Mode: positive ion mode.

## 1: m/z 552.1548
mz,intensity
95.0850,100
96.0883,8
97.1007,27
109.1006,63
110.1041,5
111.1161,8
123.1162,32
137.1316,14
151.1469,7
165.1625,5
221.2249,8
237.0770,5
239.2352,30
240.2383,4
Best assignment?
Small ions: 151.1469 C11H19+, 137.1316 C10H17+, 123.1162 C9H15+, 111.1161 C8H15+, 109.1006 C8H13+, 97.1007 C7H13+, 95.0850 C7H11+. Candidate ion formulas, none certain: C20H31N3O13P+ 0.17. Eluted at 46.9 min.

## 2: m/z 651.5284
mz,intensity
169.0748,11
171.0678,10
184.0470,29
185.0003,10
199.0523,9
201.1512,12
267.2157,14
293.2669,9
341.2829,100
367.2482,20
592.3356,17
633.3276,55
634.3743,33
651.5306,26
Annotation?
Ion formula C43H71O4+; adduct and structure open. A better scan would help confirm this. Much of the strong signal is not assigned to this ion. Eluted at 47.2 min.

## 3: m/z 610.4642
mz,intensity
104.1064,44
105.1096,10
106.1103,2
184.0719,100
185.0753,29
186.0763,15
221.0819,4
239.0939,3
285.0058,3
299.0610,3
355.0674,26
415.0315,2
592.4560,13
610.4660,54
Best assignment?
Likely the lipid LPC 24:0 (C32H66NO7P, [M+H]+). What was isolated is the M+2 isotope of that ion. Eluted at 45.1 min.

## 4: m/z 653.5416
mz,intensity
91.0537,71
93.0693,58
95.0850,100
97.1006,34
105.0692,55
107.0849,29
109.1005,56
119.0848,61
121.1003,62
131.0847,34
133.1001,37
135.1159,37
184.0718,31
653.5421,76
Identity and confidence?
Small ions: 135.1159 C10H15+, 133.1001 C10H13+, 131.0847 C10H11+, 121.1003 C9H13+, 119.0848 C9H11+, 109.1005 C8H13+, 107.0849 C8H11+, 105.0692 C8H9+, 97.1006 C7H13+, 95.0850 C7H11+, 93.0693 C7H9+, 91.0537 C7H7+. Commonly read as 91.0537 (benzyl or tropylium), though other structures fit. Candidate ion formulas, none certain: C43H73O4+ 0.20. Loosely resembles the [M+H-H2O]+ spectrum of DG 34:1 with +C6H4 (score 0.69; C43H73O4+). Eluted at 47.5 min.

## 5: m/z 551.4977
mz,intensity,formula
95.0850,16,C7H11+
97.1006,6,C7H13+
109.1004,13,C8H13+
111.1165,3,C8H15+
123.1160,9,C9H15+
125.1319,1,C9H17+
137.1312,4,C10H17+
151.1476,2,C11H19+
184.0727,2,
205.0507,1,
221.2247,3,C16H29+
239.2351,16,C16H31O+
342.1040,1,
551.4990,100,precursor
Which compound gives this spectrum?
Ion formula C35H67O4+; adduct and structure open. Eluted at 46.9 min.

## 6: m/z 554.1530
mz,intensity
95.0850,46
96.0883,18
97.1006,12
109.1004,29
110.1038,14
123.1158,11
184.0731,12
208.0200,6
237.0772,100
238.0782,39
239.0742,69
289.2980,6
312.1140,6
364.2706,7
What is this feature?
Small ions: 123.1158 C9H15+, 109.1004 C8H13+, 97.1006 C7H13+, 95.0850 C7H11+. Eluted at 46.9 min.

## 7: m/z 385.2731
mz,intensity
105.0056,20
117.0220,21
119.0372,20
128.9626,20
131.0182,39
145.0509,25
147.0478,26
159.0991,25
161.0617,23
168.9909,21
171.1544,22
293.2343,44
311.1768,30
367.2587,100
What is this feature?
Ion formula C25H37O3+; adduct and structure open. A better scan would help confirm this. Much of the strong signal is not assigned to this ion. Eluted at 46.4 min.

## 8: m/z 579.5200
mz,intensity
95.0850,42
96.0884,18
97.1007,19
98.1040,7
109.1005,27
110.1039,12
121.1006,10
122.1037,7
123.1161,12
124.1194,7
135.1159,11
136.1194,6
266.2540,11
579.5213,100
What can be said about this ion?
Tentative composition C37H69O4+. Eluted at 47.6 min.

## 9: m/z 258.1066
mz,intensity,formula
92.8793,3,
104.1065,100,C5H14NO+
184.0722,6,C5H15NO4P+
258.1088,89,precursor
Identity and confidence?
Tentative composition C8H21NO6P+. Eluted at 46.5 min.

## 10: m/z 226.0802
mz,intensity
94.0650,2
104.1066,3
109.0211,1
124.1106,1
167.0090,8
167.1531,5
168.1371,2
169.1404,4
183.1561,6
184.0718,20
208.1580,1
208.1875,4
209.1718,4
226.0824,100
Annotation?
Small ions: 94.0650 C6H8N+. Eluted at 45.5 min.

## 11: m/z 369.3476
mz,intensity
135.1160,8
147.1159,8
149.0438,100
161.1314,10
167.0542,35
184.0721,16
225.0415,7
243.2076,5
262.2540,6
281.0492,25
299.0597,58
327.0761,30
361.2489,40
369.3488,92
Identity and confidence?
Small ions: 161.1314 C12H17+, 147.1159 C11H15+, 135.1160 C10H15+. Eluted at 46.5 min.

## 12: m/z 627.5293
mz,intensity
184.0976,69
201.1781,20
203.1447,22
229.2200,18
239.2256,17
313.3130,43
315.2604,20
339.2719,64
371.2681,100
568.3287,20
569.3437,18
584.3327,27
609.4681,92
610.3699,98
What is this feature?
Ion formula C41H71O4+; adduct and structure open. A better scan would help confirm this. Much of the strong signal is not assigned to this ion. Eluted at 46.6 min.

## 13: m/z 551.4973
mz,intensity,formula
95.0850,68,C7H11+
97.1006,19,C7H13+
109.1005,45,C8H13+
111.1164,7,C8H15+
123.1161,30,C9H15+
137.1316,13,C10H17+
151.1472,7,C11H19+
165.1619,4,C12H21+
184.0718,7,
221.0824,4,
221.2251,5,C16H29+
239.2350,22,C16H31O+
439.1984,5,
551.4991,100,precursor
Best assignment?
Ion formula C35H67O4+; adduct and structure open. Class: Glycerolipids. Eluted at 45.9 min.

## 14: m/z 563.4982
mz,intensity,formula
93.0694,7,C7H9+
95.0850,60,C7H11+
97.1007,24,C7H13+
109.1006,36,C8H13+
111.1162,14,C8H15+
121.1004,22,C9H13+
123.1161,20,C9H15+
135.1159,23,C10H15+
137.1315,11,C10H17+
149.1313,11,C11H17+
233.2249,7,C17H29+
239.2349,13,C16H31O+
251.2349,20,C17H31O+
563.4991,100,precursor
Identity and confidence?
Tentative composition C36H67O4+. Eluted at 45.7 min.

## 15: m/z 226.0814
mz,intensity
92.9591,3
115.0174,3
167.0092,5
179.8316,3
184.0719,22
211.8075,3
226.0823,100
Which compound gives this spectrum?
Mass differences fit C2H2O to 184.0719, C3H9N to 167.0092. Eluted at 47.1 min.

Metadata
Organism or sample type: Mus musculus
Preparation in this study: Modified Folch chloroform-methanol-water extraction; lipid layer in methanol; nanoUPLC HSS T3 column, 90 min gradient; Velos Orbitrap, HCD and CID, positive mode.
Method: LC-MS/MS lipidomics, HSS T3 column, Velos Orbitrap, positive mode
Strain: C57BL/6J
Material: lung
Dataset: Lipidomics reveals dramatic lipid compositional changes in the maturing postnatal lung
